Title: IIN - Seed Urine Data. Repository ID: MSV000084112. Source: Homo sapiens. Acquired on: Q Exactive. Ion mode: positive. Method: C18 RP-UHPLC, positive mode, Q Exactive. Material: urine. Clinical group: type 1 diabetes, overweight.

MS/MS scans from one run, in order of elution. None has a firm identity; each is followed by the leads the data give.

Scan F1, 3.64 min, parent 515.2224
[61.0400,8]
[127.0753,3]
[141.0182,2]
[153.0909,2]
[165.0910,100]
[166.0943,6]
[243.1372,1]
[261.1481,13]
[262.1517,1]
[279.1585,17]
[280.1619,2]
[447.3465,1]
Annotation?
Ranked ion formulas (unconfirmed): C23H35N2O11+ (score 0.51, explains 96%). Assuming C23H35N2O11+: peaks explained: 279.1585 C16H23O4+, 261.1481 C16H21O3+, 165.0910 C10H13O2+.

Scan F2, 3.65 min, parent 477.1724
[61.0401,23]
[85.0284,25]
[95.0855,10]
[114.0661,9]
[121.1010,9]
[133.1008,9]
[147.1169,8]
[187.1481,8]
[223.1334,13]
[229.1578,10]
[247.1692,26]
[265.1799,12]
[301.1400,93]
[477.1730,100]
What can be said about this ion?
Ion C22H30NaO10+, likely [M+Na]+ of C22H30O10; structure open.
Peak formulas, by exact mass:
85.0284 C4H5O2+
95.0855 C7H11+
121.1010 C9H13+
133.1008 C10H13+
147.1169 C11H15+
187.1481 C14H19+
223.1334 C13H19O3+
229.1578 C16H21O+
247.1692 C16H23O2+
265.1799 C16H25O3+
301.1400 C16H22NaO4+
477.1730 C22H30NaO10+ precursor

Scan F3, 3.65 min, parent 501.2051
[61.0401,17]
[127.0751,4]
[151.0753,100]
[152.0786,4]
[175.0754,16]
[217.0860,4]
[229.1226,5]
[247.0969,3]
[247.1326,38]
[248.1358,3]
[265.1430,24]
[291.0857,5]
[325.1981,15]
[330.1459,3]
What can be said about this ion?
Ranked ion formulas (unconfirmed): C26H33N2O6S+ (score 0.30, explains 95%).

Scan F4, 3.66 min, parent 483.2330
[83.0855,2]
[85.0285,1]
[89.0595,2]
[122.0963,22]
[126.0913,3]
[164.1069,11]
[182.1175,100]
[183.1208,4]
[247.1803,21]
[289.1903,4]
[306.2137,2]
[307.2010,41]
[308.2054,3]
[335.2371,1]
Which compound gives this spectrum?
Ranked ion formulas (unconfirmed): C23H35N2O9+ (score 0.62, explains 91%). Assuming C23H35N2O9+: main product ions: 307.2010 C17H27N2O3+, 247.1803 C15H23N2O+, 182.1175 C10H16NO2+, 164.1069 C10H14NO+, 122.0963 C8H12N+. Losses from the precursor: C6H8O6 to 307.2010.

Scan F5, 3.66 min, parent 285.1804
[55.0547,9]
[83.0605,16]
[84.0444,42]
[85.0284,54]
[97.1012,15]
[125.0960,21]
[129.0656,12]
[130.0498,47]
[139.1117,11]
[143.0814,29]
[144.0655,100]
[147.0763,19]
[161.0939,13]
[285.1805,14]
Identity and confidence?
Ion C14H25N2O4+, likely [M+H]+ of C14H24N2O4; structure open.
Peak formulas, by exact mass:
55.0547 C4H7+
83.0605 C4H7N2+
84.0444 C4H6NO+
85.0284 C4H5O2+
97.1012 C7H13+
125.0960 C8H13O+
129.0656 C5H9N2O2+
130.0498 C5H8NO3+
139.1117 C9H15O+
143.0814 C6H11N2O2+
144.0655 C6H10NO3+
147.0763 C5H11N2O3+
285.1805 C14H25N2O4+ precursor

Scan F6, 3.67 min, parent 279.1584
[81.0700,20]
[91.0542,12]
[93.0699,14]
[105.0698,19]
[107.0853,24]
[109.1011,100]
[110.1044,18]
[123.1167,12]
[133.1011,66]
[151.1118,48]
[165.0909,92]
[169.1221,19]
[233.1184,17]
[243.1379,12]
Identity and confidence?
Ion C16H23O4+, likely [M+H]+ of C16H22O4; structure open.
Peak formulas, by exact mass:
81.0700 C6H9+
91.0542 C7H7+
93.0699 C7H9+
105.0698 C8H9+
107.0853 C8H11+
109.1011 C8H13+
123.1167 C9H15+
133.1011 C10H13+
151.1118 C10H15O+
165.0909 C10H13O2+
169.1221 C10H17O2+
243.1379 C16H19O2+ loss of 2 H2O

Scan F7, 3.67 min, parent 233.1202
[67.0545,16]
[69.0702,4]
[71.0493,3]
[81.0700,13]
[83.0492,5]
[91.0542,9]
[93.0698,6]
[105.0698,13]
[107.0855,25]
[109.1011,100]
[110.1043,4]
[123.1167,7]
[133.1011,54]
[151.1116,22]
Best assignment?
Ranked ion formulas (unconfirmed): C11H21O3S+ (score 0.81, explains 94%). Assuming C11H21O3S+: fragment formulas: 151.1116 C10H15O+, 133.1011 C10H13+, 123.1167 C9H15+, 109.1011 C8H13+, 107.0855 C8H11+, 105.0698 C8H9+, 93.0698 C7H9+, 91.0542 C7H7+, 83.0492 C5H7O+, 81.0700 C6H9+, 69.0702 C5H9+, 67.0545 C5H7+.

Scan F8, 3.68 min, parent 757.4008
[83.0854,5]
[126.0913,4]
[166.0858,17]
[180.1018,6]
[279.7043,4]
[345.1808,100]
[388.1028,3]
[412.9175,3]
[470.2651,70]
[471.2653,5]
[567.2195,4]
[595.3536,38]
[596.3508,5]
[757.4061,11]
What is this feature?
Tentative composition C39H57N4O11+.
Peak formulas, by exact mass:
83.0854 C6H11+
166.0858 C9H12NO2+
180.1018 C10H14NO2+
345.1808 C19H25N2O4+
470.2651 C26H36N3O5+
757.4061 C39H57N4O11+ precursor

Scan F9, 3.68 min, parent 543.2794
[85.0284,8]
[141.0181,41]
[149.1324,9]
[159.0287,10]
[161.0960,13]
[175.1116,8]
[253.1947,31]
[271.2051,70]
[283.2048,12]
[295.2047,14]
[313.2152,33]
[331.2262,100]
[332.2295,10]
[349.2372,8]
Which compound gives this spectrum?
Tentatively Cortolone-3-glucuronide, CC12CC(OC3OC(C(=O)O)C(O)C(O)C3O)CCC1CCC1C2C(=O)CC2(C)C1CCC2(O)C(O)CO or a related isomer (C27H42O11, [M+H]+). Class: Steroids and steroid derivatives.
Peak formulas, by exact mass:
85.0284 C4H5O2+
141.0181 C6H5O4+
149.1324 C11H17+
159.0287 C6H7O5+
161.0960 C11H13O+
175.1116 C12H15O+
253.1947 C19H25+
271.2051 C19H27O+
283.2048 C20H27O+
295.2047 C21H27O+
313.2152 C21H29O2+
331.2262 C21H31O3+
349.2372 C21H33O4+
Chance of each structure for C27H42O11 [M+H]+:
CC12CCC(OC3OC(C(=O)O)C(O)C(O)C3O)CC1CCC1C2C(=O)CC2(C)C1CCC2(O)C(O)CO (0.16)
Cortolone-3-glucuronide, CC12CC(OC3OC(C(=O)O)C(O)C(O)C3O)CCC1CCC1C2C(=O)CC2(C)C1CCC2(O)C(O)CO (0.07)
CC12CCC(O)CC1CCC1C2C(O)CC2(C)C1CCC2(O)C(=O)COC1OC(C(=O)O)C(O)C(O)C1O (0.04)
none of these (0.73)

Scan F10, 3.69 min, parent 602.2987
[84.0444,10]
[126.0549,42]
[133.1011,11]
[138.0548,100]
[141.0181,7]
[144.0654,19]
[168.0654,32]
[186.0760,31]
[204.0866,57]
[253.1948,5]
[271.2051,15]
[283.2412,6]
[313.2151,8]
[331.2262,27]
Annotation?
Tentative composition C29H48NO10S+.
Peak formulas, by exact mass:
84.0444 C4H6NO+
126.0549 C6H8NO2+
133.1011 C10H13+
138.0548 C7H8NO2+
141.0181 C6H5O4+
144.0654 C6H10NO3+
168.0654 C8H10NO3+
186.0760 C8H12NO4+
204.0866 C8H14NO5+
253.1948 C19H25+
271.2051 C19H27O+
283.2412 C21H31+
313.2151 C21H29O2+
331.2262 C21H31O3+

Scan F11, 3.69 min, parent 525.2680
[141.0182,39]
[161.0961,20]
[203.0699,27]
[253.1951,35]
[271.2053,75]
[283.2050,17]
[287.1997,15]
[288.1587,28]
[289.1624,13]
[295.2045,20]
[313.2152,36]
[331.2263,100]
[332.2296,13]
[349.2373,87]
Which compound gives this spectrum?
Tentatively CC12CC(=O)C3C(CCC4CC(O)CCC43C)C1CCC2C(=O)COC1OC(C(=O)O)C(O)C(O)C1O or a related isomer (C27H40O10, [M+H]+). Class: Steroids and steroid derivatives.
Peak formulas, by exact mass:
141.0182 C6H5O4+
161.0961 C11H13O+
203.0699 C12H11O3+
253.1951 C19H25+
271.2053 C19H27O+
283.2050 C20H27O+
287.1997 C19H27O2+
295.2045 C21H27O+
313.2152 C21H29O2+
331.2263 C21H31O3+
349.2373 C21H33O4+
Chance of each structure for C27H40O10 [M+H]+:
CC12CC(=O)C3C(CCC4CC(O)CCC43C)C1CCC2C(=O)COC1OC(C(=O)O)C(O)C(O)C1O (0.28)
none of these (0.72)

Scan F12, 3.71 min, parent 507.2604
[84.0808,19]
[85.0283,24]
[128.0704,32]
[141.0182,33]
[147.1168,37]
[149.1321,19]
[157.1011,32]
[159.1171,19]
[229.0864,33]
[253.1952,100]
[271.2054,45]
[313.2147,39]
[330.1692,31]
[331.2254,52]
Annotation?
Ranked ion formulas (unconfirmed): C28H35N4O5+ (score 0.13, explains 100%). Fragments with one fitting formula: 159.1171 C12H15+, 157.1011 C12H13+, 149.1321 C11H17+, 147.1168 C11H15+, 141.0182 C6H5O4+, 128.0704 C6H10NO2+, 85.0283 C4H5O2+, 84.0808 C5H10N+. Commonly read as 84.0808 (lysine or pipecolate immonium), though other structures fit.

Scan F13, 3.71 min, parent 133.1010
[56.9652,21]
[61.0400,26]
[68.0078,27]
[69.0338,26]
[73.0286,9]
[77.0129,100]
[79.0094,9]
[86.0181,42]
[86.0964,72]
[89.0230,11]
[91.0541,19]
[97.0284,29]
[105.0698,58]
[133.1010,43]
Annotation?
Losses from the precursor: C2H4 to 105.0698, C3H6 to 91.0541. Fragments with one fitting formula: 105.0698 C8H9+, 91.0541 C7H7+. Commonly read as 91.0541 (benzyl or tropylium), though other structures fit.

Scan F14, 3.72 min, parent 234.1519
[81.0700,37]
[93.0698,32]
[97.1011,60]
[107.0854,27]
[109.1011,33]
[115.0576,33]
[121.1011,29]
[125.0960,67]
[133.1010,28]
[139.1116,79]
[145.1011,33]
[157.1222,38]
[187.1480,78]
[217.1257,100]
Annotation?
Tentative composition C11H24NO2S+.
Peak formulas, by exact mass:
81.0700 C6H9+
93.0698 C7H9+
97.1011 C7H13+
107.0854 C8H11+
109.1011 C8H13+
115.0576 C6H11S+
121.1011 C9H13+
125.0960 C8H13O+
133.1010 C10H13+
139.1116 C9H15O+ loss of C2H9NOS
157.1222 C9H17O2+ loss of C2H7NS
217.1257 C11H21O2S+ loss of NH3

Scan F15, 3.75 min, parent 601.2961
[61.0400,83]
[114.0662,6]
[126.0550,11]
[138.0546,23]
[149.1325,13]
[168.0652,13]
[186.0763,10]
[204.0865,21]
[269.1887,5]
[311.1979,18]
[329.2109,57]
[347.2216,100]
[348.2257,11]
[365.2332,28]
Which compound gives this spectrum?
Fragments with one fitting formula: 168.0652 C8H10NO3+, 149.1325 C11H17+, 138.0546 C7H8NO2+, 126.0550 C6H8NO2+, 114.0662 C4H8N3O+.

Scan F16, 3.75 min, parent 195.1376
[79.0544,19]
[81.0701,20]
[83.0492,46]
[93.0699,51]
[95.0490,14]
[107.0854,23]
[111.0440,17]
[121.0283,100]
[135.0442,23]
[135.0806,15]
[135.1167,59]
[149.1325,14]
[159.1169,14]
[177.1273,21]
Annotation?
Losses from the precursor: H2O to 177.1273, 2 H2O to 159.1169, CH2O2 to 149.1325, C2H4O2 to 135.1167. Fragments with one fitting formula: 149.1325 C11H17+, 135.1167 C10H15+, 135.0806 C9H11O+, 111.0440 C6H7O2+, 107.0854 C8H11+, 95.0490 C6H7O+, 93.0699 C7H9+, 83.0492 C5H7O+, 81.0701 C6H9+, 79.0544 C6H7+.

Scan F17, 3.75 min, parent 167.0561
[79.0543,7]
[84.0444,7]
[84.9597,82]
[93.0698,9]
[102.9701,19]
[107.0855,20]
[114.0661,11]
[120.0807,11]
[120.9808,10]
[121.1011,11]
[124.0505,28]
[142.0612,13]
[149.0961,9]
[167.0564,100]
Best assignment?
Ion C6H7N4O2+, likely [M+H]+ of C6H6N4O2; structure open. Much of the strong signal is not assigned to this ion.

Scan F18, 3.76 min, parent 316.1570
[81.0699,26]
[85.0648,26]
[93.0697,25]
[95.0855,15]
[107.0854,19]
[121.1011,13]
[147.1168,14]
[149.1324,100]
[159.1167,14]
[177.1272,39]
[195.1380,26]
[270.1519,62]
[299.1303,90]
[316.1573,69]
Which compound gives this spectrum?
Ion C15H26NO4S+, likely [M+H]+ of C15H25NO4S; structure open.
Peak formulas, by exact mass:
81.0699 C6H9+
85.0648 C5H9O+
93.0697 C7H9+
95.0855 C7H11+
107.0854 C8H11+
121.1011 C9H13+
147.1168 C11H15+
149.1324 C11H17+
159.1167 C12H15+
177.1272 C12H17O+
195.1380 C12H19O2+
270.1519 C14H24NO2S+ loss of CH2O2
299.1303 C15H23O4S+ loss of NH3
316.1573 C15H26NO4S+ precursor

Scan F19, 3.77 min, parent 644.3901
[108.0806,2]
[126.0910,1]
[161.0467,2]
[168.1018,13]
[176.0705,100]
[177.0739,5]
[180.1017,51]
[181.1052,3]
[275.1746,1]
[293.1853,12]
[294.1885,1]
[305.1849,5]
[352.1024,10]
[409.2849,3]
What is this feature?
Ranked ion formulas (unconfirmed): C35H54N3O8+ (score 0.27, explains 97%).

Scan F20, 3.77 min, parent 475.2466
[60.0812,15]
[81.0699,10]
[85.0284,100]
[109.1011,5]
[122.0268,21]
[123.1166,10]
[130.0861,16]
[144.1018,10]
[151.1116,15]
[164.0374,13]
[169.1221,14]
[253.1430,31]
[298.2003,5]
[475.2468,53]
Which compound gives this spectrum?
Ion C22H39N2O7S+, likely [M+H]+ of C22H38N2O7S; structure open.
Peak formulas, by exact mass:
60.0812 C3H10N+
81.0699 C6H9+
85.0284 C4H5O2+
109.1011 C8H13+
122.0268 C3H8NO2S+
123.1166 C9H15+
130.0861 C6H12NO2+
144.1018 C7H14NO2+
151.1116 C10H15O+
164.0374 C5H10NO3S+
169.1221 C10H17O2+
253.1430 C14H21O4+
298.2003 C16H28NO4+
475.2468 C22H39N2O7S+ precursor
Chance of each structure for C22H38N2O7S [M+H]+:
CCCCCC=CC(CC(=O)OC(CC(=O)[O-])C[N+](C)(C)C)SCC(NC(C)=O)C(=O)O (in silico) (0.15)
none of these (0.85)

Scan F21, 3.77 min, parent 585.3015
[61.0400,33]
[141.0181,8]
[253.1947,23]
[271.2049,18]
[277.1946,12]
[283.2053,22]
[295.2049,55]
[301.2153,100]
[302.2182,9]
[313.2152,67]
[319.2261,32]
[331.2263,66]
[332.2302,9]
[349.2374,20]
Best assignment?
Ranked ion formulas (unconfirmed): C28H45N2O11+ (score 0.24, explains 97%). Fragments with one fitting formula: 141.0181 C6H5O4+.

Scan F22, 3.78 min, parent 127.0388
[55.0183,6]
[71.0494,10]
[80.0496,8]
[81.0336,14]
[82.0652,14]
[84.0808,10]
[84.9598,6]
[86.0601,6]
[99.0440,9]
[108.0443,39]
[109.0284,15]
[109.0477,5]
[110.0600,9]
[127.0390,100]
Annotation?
Losses from the precursor: H2O to 109.0284, CO to 99.0440, CH2O2 to 81.0336. Fragments with one fitting formula: 109.0284 C6H5O2+, 99.0440 C5H7O2+, 81.0336 C5H5O+, 71.0494 C4H7O+, 55.0183 C3H3O+.

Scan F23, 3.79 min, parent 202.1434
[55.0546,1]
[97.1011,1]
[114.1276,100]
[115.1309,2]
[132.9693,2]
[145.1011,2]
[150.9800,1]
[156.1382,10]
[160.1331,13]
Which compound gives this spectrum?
[M+H]+ of C10H19NO3, probably N-Acetylaminooctanoic acid, CCCCCCC(NC(C)=O)C(=O)O. Class: Carboxylic acids and derivatives.
Peak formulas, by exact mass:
114.1276 C7H16N+ loss of C3H4O3
156.1382 C9H18NO+ loss of CH2O2
160.1331 C8H18NO2+ loss of C2H2O
Chance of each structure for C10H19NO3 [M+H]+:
N-Acetylaminooctanoic acid, CCCCCCC(NC(C)=O)C(=O)O (0.73)
none of these (0.27)

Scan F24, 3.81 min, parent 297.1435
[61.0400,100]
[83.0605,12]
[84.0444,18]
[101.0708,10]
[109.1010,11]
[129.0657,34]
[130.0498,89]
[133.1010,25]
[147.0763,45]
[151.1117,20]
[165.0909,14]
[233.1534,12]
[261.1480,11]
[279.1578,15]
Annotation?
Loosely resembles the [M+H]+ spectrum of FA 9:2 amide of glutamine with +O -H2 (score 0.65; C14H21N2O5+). Ranked ion formulas (unconfirmed): C14H21N2O5+ (score 0.31, explains 85%). Fragments with one fitting formula: 151.1117 C10H15O+, 147.0763 C5H11N2O3+, 133.1010 C10H13+, 130.0498 C5H8NO3+, 129.0657 C5H9N2O2+, 109.1010 C8H13+, 101.0708 C4H9N2O+, 84.0444 C4H6NO+, 83.0605 C4H7N2+. Commonly read as 84.0444 (glutamate or glutamine fragment), though other structures fit.

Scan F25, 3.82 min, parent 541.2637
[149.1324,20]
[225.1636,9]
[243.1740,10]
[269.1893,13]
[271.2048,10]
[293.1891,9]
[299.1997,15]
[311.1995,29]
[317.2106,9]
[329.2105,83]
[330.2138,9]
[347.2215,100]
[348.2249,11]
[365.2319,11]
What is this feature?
Tentatively CC12CCC(OC3OC(C(=O)O)C(O)C(O)C3O)CC1CCC1C2C(=O)CC2(C)C1CCC2(O)C(=O)CO or a related isomer (C27H40O11, [M+H]+). Class: Steroids and steroid derivatives.
Peak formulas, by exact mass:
149.1324 C11H17+
225.1636 C17H21+
243.1740 C17H23O+
269.1893 C19H25O+
271.2048 C19H27O+
293.1891 C21H25O+
299.1997 C20H27O2+
311.1995 C21H27O2+
317.2106 C20H29O3+
329.2105 C21H29O3+
347.2215 C21H31O4+
365.2319 C21H33O5+
Chance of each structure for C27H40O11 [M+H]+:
CC12CCC(OC3OC(C(=O)O)C(O)C(O)C3O)CC1CCC1C2C(=O)CC2(C)C1CCC2(O)C(=O)CO (0.33)
CC12CCC(O)CC1CCC1C2C(=O)CC2(C)C1CCC2(O)C(=O)COC1OC(C(=O)O)C(O)C(O)C1O (0.23)
none of these (0.44)

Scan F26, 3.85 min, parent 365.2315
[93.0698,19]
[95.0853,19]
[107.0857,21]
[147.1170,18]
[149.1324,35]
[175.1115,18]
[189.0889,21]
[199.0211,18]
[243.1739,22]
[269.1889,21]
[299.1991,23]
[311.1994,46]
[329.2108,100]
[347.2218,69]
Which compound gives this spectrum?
Tentatively Tetrahydrocortisone, CC12CCC(O)CC1CCC1C2C(=O)CC2(C)C1CCC2(O)C(=O)CO or a related isomer (C21H32O5, [M+H]+). Class: Steroids and steroid derivatives.
Peak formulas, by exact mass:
93.0698 C7H9+
95.0853 C7H11+
107.0857 C8H11+
147.1170 C11H15+
149.1324 C11H17+
175.1115 C12H15O+
243.1739 C17H23O+
269.1889 C19H25O+ loss of C2H8O4
299.1991 C20H27O2+ loss of CH6O3
311.1994 C21H27O2+ loss of 3 H2O
329.2108 C21H29O3+ loss of 2 H2O
347.2218 C21H31O4+ loss of H2O
Chance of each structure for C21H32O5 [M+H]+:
Tetrahydrocortisone, CC12CCC(O)CC1CCC1C2C(=O)CC2(C)C1CCC2(O)C(=O)CO (0.43)
18-Hydroxy-11-dehydrotetrahydrocorticosterone, CC12CCC(O)CC1CCC1C2C(=O)CC2(CO)C(C(=O)CO)CCC12 (0.09)
CC12C=CC(=O)CC1CCC1C2CCC2(C)C1C(O)CC2(O)C(O)CO (0.04)
CC12C(=CC(=O)CC1O)CCC1C2CCC2(C)C1CCC2(O)C(O)CO (0.04)
none of these (0.40)

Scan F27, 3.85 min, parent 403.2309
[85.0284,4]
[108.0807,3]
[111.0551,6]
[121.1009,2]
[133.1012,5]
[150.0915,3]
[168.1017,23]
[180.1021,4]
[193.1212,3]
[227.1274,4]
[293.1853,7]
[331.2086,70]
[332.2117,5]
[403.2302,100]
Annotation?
Ion C18H36NaO8+, likely [M+Na]+ of C18H36O8; structure open. This scan alone may not settle the call.
Peak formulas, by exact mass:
85.0284 C4H5O2+
133.1012 C10H13+
193.1212 C12H17O2+
331.2086 C15H32NaO6+ loss of C3H4O2
403.2302 C18H36NaO8+ precursor
Chance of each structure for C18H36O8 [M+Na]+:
CCC(C)COCCOCCOCCOCCOCCOCCC(=O)O (0.27)
CCCCCOCCOCCOCCOCCOCCOCCC(=O)O (0.24)
none of these (0.49)

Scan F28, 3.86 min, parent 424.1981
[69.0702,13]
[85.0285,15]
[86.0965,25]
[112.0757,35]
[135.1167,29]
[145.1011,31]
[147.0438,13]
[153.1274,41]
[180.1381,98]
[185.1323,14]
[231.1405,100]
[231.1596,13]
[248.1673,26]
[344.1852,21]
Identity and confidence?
Losses from the precursor: C6H8O6 to 248.1673. Fragments with one fitting formula: 153.1274 C10H17O+, 145.1011 C11H13+, 135.1167 C10H15+, 112.0757 C6H10NO+, 86.0965 C5H12N+, 85.0285 C4H5O2+, 69.0702 C5H9+. Commonly read as 86.0965 (leucine or isoleucine immonium), though other structures fit.

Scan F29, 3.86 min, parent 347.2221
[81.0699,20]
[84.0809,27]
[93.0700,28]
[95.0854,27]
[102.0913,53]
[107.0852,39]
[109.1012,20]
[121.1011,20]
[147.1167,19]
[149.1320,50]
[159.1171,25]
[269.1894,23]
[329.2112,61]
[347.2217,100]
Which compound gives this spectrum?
Losses from the precursor: H2O to 329.2112. Fragments with one fitting formula: 159.1171 C12H15+, 149.1320 C11H17+, 147.1167 C11H15+, 121.1011 C9H13+, 109.1012 C8H13+, 107.0852 C8H11+, 102.0913 C5H12NO+, 95.0854 C7H11+, 93.0700 C7H9+, 84.0809 C5H10N+, 81.0699 C6H9+. Commonly read as 84.0809 (lysine or pipecolate immonium), though other structures fit.
